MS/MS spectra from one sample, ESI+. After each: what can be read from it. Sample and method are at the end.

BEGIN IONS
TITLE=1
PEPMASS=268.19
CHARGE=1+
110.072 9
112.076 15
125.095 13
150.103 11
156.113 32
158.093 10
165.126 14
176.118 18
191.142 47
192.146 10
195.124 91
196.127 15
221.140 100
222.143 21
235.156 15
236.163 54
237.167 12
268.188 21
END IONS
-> Fragments with one fitting formula: 112.076 C6H10NO+. No formula scored well. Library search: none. tR 1.5 min.

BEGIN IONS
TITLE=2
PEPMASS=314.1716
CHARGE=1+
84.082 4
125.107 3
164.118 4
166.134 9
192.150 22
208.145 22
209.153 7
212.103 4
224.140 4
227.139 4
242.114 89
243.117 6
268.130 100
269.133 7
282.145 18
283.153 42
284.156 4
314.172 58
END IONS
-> Fragments with one fitting formula: 166.134 C9H16N3+. No formula scored well. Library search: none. tR 1.4 min.

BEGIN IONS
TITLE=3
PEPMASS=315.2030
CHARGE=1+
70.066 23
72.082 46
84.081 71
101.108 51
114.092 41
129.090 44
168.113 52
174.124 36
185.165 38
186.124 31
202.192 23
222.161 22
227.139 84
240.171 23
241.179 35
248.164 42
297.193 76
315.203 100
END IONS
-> Fragments with one fitting formula: 168.113 C8H14N3O+, 114.092 C6H12NO+, 101.108 C5H13N2+, 84.081 C5H10N+, 72.082 C4H10N+. Possible markers: 84.081 (lysine or pipecolate immonium). No formula scored well. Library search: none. tR 1.3 min.

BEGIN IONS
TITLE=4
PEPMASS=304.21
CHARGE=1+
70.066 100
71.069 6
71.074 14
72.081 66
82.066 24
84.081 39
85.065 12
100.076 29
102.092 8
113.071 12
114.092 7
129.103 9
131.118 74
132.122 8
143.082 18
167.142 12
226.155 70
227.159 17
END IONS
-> Fragments with one fitting formula: 131.118 C6H15N2O+, 100.076 C5H10NO+, 84.081 C5H10N+, 72.081 C4H10N+, 70.066 C4H8N+. Possible markers: 84.081 (lysine or pipecolate immonium), 70.066 (proline immonium). No formula scored well. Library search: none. tR 1.3 min.

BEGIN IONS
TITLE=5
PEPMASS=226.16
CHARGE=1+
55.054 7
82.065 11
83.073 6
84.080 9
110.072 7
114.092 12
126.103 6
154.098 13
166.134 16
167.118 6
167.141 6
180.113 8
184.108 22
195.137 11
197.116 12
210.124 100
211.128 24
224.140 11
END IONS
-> Fragments with one fitting formula: 82.065 C5H8N+, 55.054 C4H7+. No formula scored well. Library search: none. tR 1.4 min.

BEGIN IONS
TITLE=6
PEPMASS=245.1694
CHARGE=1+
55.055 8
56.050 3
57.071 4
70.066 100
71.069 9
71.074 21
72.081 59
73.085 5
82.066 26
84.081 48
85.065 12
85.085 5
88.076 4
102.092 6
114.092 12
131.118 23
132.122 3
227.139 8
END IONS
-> Ion formula probably C11H22N3O3+. The selected precursor is its M+1 isotope peak. (p = 0.83). tR 1.5 min.

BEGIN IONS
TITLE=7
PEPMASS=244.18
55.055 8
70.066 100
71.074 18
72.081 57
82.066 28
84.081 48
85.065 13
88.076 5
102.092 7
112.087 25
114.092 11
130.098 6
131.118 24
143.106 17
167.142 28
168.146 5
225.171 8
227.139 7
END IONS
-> Fragments with one fitting formula: 84.081 C5H10N+, 82.066 C5H8N+, 72.081 C4H10N+, 70.066 C4H8N+, 55.055 C4H7+. Possible markers: 84.081 (lysine or pipecolate immonium), 70.066 (proline immonium). No formula scored well. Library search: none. tR 1.5 min.

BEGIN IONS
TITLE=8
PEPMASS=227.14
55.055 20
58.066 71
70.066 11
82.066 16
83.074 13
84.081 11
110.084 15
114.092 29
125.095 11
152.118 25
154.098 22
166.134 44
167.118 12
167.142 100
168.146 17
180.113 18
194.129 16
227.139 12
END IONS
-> Fragments with one fitting formula: 166.134 C9H16N3+, 152.118 C8H14N3+, 114.092 C6H12NO+, 58.066 C3H8N+, 55.055 C4H7+. No formula scored well. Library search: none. tR 1.3 min.

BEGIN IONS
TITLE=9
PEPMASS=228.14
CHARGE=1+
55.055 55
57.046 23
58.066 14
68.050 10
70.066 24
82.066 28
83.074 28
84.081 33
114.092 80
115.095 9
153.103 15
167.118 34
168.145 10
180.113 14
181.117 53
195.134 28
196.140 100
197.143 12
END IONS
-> Fragments with one fitting formula: 84.081 C5H10N+, 82.066 C5H8N+, 70.066 C4H8N+, 58.066 C3H8N+, 55.055 C4H7+. Possible markers: 84.081 (lysine or pipecolate immonium), 70.066 (proline immonium). No formula scored well. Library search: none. tR 1.5 min.

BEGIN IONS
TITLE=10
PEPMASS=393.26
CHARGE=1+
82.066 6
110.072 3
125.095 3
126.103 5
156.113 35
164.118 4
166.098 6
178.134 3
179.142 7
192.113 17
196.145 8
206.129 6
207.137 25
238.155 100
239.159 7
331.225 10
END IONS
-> Fragments with one fitting formula: 166.098 C8H12N3O+, 156.113 C7H14N3O+, 82.066 C5H8N+. No formula scored well. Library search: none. tR 1.4 min.

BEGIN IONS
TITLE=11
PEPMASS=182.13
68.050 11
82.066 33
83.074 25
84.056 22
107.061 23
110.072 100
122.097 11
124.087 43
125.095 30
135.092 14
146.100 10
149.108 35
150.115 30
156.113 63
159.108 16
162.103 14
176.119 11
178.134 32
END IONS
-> Fragments with one fitting formula: 156.113 C7H14N3O+, 149.108 C9H13N2+, 124.087 C6H10N3+, 107.061 C6H7N2+, 82.066 C5H8N+. No formula scored well. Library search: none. tR 1.4 min.

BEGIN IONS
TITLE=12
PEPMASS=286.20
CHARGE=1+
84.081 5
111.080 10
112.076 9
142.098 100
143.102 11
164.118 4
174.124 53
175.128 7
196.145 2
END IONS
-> Fragments with one fitting formula: 112.076 C6H10NO+. No formula scored well. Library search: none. tR 1.4 min.

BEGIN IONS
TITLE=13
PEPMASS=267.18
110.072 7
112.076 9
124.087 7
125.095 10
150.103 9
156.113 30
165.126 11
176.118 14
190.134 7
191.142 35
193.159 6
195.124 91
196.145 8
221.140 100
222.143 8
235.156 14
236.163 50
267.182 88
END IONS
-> Fragments with one fitting formula: 156.113 C7H14N3O+, 150.103 C8H12N3+, 112.076 C6H10NO+, 110.072 C5H8N3+. No formula scored well. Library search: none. tR 1.3 min.

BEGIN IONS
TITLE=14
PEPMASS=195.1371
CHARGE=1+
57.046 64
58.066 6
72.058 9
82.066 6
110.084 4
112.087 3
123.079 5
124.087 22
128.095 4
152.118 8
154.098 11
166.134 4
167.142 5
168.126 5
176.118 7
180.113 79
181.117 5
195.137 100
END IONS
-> Fragments with one fitting formula: 166.134 C9H16N3+, 154.098 C7H12N3O+, 152.118 C8H14N3+, 58.066 C3H8N+. No formula scored well. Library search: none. tR 1.5 min.

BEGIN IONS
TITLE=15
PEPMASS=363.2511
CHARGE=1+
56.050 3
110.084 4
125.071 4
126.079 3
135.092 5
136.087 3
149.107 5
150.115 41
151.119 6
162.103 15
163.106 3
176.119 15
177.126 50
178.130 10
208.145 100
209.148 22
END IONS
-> Fragments with one fitting formula: 162.103 C9H12N3+, 135.092 C8H11N2+. No formula scored well. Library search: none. tR 1.4 min.

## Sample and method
Species: Euphorbiaceae
Acquired on: Q-Exactive Plus
Preparation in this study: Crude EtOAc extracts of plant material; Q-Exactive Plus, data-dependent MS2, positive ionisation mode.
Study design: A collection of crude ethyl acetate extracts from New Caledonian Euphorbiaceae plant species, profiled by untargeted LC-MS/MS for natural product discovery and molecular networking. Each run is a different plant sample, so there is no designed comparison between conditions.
Method: Q-Exactive Plus, ddMS2, positive mode
Extract: ethyl acetate
Material: plant crude extract
Setting: New Caledonia
Data set: New Caledonian Euphorbiaceae part1
